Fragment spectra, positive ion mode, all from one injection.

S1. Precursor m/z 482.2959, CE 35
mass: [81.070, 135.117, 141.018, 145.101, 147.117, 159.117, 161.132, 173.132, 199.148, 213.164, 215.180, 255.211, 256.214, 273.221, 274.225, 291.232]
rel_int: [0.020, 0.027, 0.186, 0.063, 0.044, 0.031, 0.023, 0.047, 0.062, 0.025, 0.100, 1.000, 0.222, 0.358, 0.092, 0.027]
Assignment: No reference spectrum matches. No confident formula. Fragments with one fitting formula: 145.101 C11H13+, 141.018 C6H5O4+. The spectrum may be mixed. Elutes at 7.6 min.

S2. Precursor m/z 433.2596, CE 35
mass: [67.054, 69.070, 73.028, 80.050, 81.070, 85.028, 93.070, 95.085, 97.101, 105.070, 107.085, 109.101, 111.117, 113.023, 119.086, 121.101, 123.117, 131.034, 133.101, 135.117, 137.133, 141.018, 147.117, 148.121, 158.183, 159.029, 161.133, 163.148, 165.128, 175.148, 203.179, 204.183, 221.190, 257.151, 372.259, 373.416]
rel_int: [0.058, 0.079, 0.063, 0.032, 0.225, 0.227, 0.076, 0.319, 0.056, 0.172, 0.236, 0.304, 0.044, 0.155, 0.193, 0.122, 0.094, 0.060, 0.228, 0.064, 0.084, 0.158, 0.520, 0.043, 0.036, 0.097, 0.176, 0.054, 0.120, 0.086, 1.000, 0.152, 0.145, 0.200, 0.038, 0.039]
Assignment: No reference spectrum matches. Formula candidates: C25H37O6+, score 0.32. Fragments with one fitting formula: 147.117 C11H15+, 133.101 C10H13+, 119.086 C9H11+, 109.101 C8H13+, 107.085 C8H11+, 95.085 C7H11+, 85.028 C4H5O2+, 81.070 C6H9+. Elutes at 7.7 min.

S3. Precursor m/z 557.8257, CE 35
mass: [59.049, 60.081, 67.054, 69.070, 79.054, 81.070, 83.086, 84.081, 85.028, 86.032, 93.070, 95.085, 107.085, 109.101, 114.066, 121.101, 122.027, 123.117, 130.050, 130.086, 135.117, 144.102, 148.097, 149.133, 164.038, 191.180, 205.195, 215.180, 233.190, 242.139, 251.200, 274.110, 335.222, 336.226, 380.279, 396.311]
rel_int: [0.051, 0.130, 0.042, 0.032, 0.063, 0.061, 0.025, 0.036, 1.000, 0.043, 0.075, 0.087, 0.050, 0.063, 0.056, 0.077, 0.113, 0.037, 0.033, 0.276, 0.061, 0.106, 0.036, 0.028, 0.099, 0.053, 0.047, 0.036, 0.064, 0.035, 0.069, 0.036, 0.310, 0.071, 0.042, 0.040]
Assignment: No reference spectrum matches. No confident formula. Fragments with one fitting formula: 144.102 C7H14NO2+, 130.086 C6H12NO2+, 121.101 C9H13+, 109.101 C8H13+, 95.085 C7H11+, 93.070 C7H9+, 85.028 C4H5O2+, 60.081 C3H10N+. Elutes at 7.8 min.

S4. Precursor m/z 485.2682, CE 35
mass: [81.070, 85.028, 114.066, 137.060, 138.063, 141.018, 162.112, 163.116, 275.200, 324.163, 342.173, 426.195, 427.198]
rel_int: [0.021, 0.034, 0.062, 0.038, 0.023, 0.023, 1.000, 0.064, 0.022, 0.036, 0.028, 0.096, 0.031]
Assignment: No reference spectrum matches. No confident formula. Fragments with one fitting formula: 162.112 C7H16NO3+, 114.066 C4H8N3O+. Elutes at 7.8 min.

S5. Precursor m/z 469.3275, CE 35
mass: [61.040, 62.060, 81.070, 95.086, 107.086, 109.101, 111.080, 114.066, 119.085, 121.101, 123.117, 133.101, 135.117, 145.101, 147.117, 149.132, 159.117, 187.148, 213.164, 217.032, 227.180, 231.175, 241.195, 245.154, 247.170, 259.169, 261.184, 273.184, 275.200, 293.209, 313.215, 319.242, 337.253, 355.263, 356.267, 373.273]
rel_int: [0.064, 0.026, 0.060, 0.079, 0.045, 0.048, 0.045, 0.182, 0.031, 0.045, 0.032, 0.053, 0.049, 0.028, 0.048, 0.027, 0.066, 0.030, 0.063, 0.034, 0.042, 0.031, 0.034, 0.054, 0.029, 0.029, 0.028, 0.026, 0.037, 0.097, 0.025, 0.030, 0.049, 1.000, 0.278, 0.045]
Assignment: Likely formula C25H41NO6 ([M+NH4]+, ion C25H45N2O6+). Confidence 0.81. Elutes at 7.9 min.
Chance of each structure for C25H41NO6 [M+NH4]+: 0.22 CC(CCC(=O)O)C1CCC2C3C(O)CC4CC(OC(N)=O)CCC4(C)C3CC(O)C12C (in silico); 0.78 none of these

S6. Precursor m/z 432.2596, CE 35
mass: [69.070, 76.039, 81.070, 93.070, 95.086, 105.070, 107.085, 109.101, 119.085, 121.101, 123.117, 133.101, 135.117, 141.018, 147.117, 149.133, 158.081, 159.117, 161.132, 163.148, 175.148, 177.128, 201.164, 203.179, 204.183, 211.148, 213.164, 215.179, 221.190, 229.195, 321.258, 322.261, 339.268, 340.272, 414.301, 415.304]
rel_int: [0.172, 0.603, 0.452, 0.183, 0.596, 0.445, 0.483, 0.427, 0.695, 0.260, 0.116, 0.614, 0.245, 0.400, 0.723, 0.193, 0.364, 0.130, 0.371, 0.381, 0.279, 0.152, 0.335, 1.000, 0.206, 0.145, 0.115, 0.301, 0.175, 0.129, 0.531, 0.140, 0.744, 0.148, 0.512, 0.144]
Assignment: Composition C21H38NO8+; not identified further. A better scan would help confirm this. Confidence 0.91. The spectrum may be mixed. Elutes at 8.0 min.

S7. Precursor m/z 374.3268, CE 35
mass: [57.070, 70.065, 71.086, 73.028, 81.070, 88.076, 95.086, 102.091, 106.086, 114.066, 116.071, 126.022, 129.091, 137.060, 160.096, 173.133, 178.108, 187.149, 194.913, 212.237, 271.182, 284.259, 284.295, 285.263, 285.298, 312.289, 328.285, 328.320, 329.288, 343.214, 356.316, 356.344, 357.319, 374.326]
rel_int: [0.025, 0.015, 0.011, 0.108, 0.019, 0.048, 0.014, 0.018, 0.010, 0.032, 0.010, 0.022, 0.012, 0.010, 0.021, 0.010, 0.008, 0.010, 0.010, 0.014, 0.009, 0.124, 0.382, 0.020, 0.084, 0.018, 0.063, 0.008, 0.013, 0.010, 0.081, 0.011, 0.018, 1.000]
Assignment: Main product ions: 356.316 C21H42NO3+, 328.285 C19H38NO3+, 284.295 C18H38NO+, 88.076 C4H10NO+, 73.028 C3H5O2+, 57.070 C4H9+. Best ion formula, uncertain: C21H44NO4+. Confidence 0.66. Elutes at 8.2 min.

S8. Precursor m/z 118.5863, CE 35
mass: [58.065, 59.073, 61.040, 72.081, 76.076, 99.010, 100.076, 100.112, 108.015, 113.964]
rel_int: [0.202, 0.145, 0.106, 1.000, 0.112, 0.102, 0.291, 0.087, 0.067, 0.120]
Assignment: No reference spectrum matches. No confident formula. Elutes at 8.7 min.

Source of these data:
Mass spectrometer: Thermo Orbitrap Exploris 480
Sample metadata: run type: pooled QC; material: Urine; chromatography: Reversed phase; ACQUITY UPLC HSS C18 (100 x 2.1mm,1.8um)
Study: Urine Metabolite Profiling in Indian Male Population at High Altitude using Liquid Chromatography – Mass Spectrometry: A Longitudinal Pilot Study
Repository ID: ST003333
